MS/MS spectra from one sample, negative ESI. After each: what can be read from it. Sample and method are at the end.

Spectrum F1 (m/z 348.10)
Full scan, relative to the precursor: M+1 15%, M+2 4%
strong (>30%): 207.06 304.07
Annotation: [M-H]- of C16H19N3O4S; a weak lead is Ampicillin, CC1(C)SC2C(NC(=O)C(N)c3ccccc3)C(=O)N2C1C(=O)O or something close to it. This scan alone may not settle the call. Eluted at 3069 s. CE 35.
Structure candidates for C16H19N3O4S [M-H]-, most likely first: Ampicillin, CC1(C)SC2C(NC(=O)C(N)c3ccccc3)C(=O)N2C1C(=O)O (0.56) | CC1(C)SC2CN(NC(=O)Cc3ccccc3)C(=O)N2C1C(=O)O (0.06) | Penicillin T, CC1(C)SC2C(NC(=O)Cc3ccc(N)cc3)C(=O)N2C1C(=O)O (0.06) | cephradine, CC1=C(C(=O)O)N2C(=O)C(NC(=O)C(N)C3=CCC=CC3)C2SC1 (0.04) | not listed (0.28)

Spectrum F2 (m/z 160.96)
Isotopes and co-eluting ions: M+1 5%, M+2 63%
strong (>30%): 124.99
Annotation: Ion formula probably C6H3Cl2O-. Possibly formed in the source. Eluted at 3068 s. CE 35.

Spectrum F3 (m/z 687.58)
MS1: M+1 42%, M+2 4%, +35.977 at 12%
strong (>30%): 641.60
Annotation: Reads as inorganic or metal-containing ion. This scan alone may not settle the call. Eluted at 3067 s. CE 35.

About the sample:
Listed for the study as a whole: Jatropha curcas, blank sample
MS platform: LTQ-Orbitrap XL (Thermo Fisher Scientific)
Sample: organism: Jatropha curcas; dev stage: stage 4; isolate: KDRI2022_SE15_JC0004; tissue: fruit
Dataset: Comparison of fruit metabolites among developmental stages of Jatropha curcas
